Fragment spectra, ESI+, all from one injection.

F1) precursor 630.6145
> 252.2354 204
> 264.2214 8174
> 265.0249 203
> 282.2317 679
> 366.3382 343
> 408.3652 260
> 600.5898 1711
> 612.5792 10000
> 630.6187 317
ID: The ion is C42H80NO2+. This scan alone may not settle the call. tR 24.3 min.

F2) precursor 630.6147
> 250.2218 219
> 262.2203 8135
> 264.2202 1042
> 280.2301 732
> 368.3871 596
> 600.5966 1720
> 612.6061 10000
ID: Tentative composition C42H80NO2+. This scan alone may not settle the call. tR 24.4 min.

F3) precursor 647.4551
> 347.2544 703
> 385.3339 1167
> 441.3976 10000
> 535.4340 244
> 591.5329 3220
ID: The ion is C42H64O3P+. This scan alone may not settle the call. tR 24.5 min.

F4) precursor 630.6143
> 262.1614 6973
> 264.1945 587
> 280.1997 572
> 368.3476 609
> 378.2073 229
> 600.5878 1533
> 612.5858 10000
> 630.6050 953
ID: Tentative composition C42H80NO2+. This scan alone may not settle the call. tR 24.6 min.

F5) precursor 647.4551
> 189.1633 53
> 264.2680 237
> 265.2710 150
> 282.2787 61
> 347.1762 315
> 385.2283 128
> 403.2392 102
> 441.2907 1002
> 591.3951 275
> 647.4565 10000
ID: Likely formula C42H63O3P ([M+H]+, ion C42H64O3P+). Likely class: Benzene and substituted derivatives. tR 24.6 min.
Ranked candidates for C42H63O3P [M+H]+: 0.30 Irgafos 168, CC(C)(C)c1ccc(OP(Oc2ccc(C(C)(C)C)cc2C(C)(C)C)Oc2ccc(C(C)(C)C)cc2C(C)(C)C)c(C(C)(C)C)c1 | 0.04 tris(3,5-ditert-butylphenyl) phosphite, CC(C)(C)c1cc(OP(Oc2cc(C(C)(C)C)cc(C(C)(C)C)c2)Oc2cc(C(C)(C)C)cc(C(C)(C)C)c2)cc(C(C)(C)C)c1 | 0.66 not listed
Peak assignments: 189.1633 C14H21+ | 347.1762 C20H28O3P+ | 403.2392 C24H36O3P+ | 591.3951 C38H56O3P+ | 647.4565 C42H64O3P+ precursor

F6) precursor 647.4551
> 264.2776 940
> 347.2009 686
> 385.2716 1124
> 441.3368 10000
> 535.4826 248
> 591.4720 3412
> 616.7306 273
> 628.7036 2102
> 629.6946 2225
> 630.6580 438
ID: Tentative composition C42H64O3P+. This scan alone may not settle the call. tR 24.6 min.

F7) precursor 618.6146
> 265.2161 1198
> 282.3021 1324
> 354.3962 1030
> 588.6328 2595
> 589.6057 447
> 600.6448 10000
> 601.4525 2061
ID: Tentative composition C41H80NO2+. This scan alone may not settle the call. Much of the strong signal is not assigned to this ion. tR 24.7 min.

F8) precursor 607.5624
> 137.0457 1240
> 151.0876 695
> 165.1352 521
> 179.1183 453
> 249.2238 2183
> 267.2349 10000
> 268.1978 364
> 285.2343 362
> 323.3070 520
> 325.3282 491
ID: The ion is C39H75O4+. This scan alone may not settle the call. tR 24.8 min.

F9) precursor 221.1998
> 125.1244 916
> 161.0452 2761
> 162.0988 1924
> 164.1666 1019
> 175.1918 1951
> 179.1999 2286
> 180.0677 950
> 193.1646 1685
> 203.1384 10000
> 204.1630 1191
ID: Tentative composition C14H25N2+. This scan alone may not settle the call. Much of the strong signal is not assigned to this ion. tR 24.9 min.

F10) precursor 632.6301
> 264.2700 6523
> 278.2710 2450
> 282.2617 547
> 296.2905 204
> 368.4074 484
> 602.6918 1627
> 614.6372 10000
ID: Tentative composition C42H82NO2+. This scan alone may not settle the call. Much of the strong signal is not assigned to this ion. tR 25.0 min.

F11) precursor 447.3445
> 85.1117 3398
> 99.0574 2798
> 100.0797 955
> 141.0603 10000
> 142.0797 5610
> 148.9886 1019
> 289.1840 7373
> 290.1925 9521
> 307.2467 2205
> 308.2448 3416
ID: Tentative composition C28H47O4+. Much of the strong signal is not assigned to this ion. tR 25.1 min.

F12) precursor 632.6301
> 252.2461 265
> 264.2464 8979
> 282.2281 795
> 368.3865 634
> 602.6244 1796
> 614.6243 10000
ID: Tentative composition C42H82NO2+. tR 25.1 min.

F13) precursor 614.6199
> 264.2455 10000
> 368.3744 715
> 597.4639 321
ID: Tentative composition C42H80NO+. This scan alone may not settle the call. tR 25.2 min.

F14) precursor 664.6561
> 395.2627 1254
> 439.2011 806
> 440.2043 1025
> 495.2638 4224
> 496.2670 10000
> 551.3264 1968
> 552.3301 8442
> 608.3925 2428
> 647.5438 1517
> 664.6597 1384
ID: Tentative composition C43H86NO3+. Much of the strong signal is not assigned to this ion. tR 25.4 min.

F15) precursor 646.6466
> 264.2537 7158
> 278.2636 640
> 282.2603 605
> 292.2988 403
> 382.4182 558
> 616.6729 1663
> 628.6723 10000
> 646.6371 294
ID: Tentative composition C43H84NO2+. This scan alone may not settle the call. Much of the strong signal is not assigned to this ion. tR 25.5 min.

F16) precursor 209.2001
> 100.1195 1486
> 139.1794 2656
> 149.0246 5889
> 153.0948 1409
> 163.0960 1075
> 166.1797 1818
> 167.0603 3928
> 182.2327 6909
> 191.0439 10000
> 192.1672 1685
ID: No confident formula. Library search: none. tR 25.5 min.

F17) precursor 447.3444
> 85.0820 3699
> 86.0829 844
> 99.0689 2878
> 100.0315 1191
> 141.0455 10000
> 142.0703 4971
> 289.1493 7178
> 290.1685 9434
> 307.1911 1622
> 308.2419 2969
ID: Tentative composition C28H47O4+. This scan alone may not settle the call. Much of the strong signal is not assigned to this ion. tR 25.6 min.

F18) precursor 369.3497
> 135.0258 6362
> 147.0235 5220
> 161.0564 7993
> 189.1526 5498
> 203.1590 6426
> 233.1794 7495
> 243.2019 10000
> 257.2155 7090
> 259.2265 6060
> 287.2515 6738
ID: The ion is C27H45+. This scan alone may not settle the call. Much of the strong signal is not assigned to this ion. tR 25.6 min.

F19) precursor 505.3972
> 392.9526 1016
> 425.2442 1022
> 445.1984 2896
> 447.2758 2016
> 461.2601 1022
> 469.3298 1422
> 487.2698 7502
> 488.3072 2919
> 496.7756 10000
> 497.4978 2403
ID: Tentative composition C30H53N2O4+. This scan alone may not settle the call. Much of the strong signal is not assigned to this ion. tR 25.7 min.

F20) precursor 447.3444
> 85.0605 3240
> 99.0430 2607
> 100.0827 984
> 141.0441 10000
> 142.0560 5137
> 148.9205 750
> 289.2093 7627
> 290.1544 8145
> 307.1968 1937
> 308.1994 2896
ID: Tentative composition C28H47O4+. This scan alone may not settle the call. Much of the strong signal is not assigned to this ion. tR 25.8 min.

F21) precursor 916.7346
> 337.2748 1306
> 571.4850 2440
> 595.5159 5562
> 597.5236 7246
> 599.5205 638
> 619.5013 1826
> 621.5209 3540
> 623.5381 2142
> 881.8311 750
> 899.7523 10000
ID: Tentative composition C59H98NO6+. Likely class: Glycerolipids. tR 25.8 min.
Peak assignments: 337.2748 C24H35N+• | 571.4850 C41H63O+ | 597.5236 C40H69O3+ | 599.5205 C36H71O6+ | 621.5209 C42H69O3+ | 623.5381 C42H71O3+

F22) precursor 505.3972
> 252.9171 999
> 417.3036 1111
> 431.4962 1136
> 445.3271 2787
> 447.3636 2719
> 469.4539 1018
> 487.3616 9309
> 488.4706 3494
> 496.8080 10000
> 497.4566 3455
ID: Tentative composition C30H53N2O4+. This scan alone may not settle the call. tR 25.8 min.

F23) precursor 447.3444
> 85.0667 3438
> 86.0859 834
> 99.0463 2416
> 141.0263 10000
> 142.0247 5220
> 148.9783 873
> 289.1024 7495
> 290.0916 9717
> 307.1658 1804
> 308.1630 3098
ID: Tentative composition C28H47O4+. This scan alone may not settle the call. Much of the strong signal is not assigned to this ion. tR 25.9 min.

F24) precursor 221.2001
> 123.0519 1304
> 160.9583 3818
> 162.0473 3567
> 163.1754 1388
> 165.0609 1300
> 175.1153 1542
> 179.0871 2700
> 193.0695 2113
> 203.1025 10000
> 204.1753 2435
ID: Mass differences fit NH3 to 204.1753. No confident formula. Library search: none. tR 25.9 min.

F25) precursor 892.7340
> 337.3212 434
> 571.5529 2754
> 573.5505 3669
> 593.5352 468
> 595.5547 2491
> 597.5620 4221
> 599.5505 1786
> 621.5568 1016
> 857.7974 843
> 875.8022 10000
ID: Tentative composition C57H98NO6+. tR 26.0 min.

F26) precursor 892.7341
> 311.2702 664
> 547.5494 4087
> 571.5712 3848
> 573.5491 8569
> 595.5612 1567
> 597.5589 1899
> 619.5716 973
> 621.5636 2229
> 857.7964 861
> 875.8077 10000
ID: Tentative composition C57H98NO6+. tR 26.2 min.

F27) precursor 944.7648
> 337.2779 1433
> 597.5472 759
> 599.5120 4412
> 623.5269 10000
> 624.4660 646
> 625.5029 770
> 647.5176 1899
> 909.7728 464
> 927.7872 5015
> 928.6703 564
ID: Tentative composition C61H102NO6+. Likely class: Glycerolipids. tR 26.3 min.
Peak assignments: 623.5269 C41H69NO3+•

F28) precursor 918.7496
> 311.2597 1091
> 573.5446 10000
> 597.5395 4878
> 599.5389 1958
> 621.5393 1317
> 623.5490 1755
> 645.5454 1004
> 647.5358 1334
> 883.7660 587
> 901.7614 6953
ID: Likely formula C59H96O6 ([M+NH4]+, ion C59H100NO6+). Likely class: Glycerolipids. tR 26.3 min.
Peak assignments: 311.2597 C22H33N+• | 573.5446 C35H73O5+ | 597.5395 C44H69+ | 599.5389 C40H71O3+ | 647.5358 C44H71O3+

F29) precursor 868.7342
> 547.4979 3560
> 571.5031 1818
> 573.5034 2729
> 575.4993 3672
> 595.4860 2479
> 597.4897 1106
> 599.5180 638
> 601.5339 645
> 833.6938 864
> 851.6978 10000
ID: The ion is C55H98NO6+. tR 26.4 min.

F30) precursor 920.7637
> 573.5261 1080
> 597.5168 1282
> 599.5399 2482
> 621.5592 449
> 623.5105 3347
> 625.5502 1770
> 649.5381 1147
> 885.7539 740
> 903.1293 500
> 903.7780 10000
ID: Tentative composition C59H102NO6+. This scan alone may not settle the call. tR 26.4 min.

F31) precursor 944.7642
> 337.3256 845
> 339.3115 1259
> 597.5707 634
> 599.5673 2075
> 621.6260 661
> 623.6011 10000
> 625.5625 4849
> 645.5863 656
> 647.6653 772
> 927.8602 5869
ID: Tentative composition C61H102NO6+. tR 26.5 min.

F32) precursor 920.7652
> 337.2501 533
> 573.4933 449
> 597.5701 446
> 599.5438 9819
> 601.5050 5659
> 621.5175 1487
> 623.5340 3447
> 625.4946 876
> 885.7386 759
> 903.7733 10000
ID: The ion is C59H102NO6+. This scan alone may not settle the call. tR 26.6 min.

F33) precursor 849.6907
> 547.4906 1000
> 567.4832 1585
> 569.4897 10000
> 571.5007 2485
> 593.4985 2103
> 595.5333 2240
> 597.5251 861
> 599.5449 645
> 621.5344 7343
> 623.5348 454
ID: The ion is C53H94NaO6+. This scan alone may not settle the call. tR 26.6 min.

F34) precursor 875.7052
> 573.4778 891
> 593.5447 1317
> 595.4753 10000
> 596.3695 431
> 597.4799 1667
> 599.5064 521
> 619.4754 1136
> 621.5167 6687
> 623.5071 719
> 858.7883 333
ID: Tentative composition C55H96NaO6+. This scan alone may not settle the call. tR 26.7 min.

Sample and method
Species: Homo sapiens
Instrument: LTQ Velos ETD
Material: blood plasma
Clinical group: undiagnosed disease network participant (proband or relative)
Method: LC-MS/MS lipidomics positive mode
Data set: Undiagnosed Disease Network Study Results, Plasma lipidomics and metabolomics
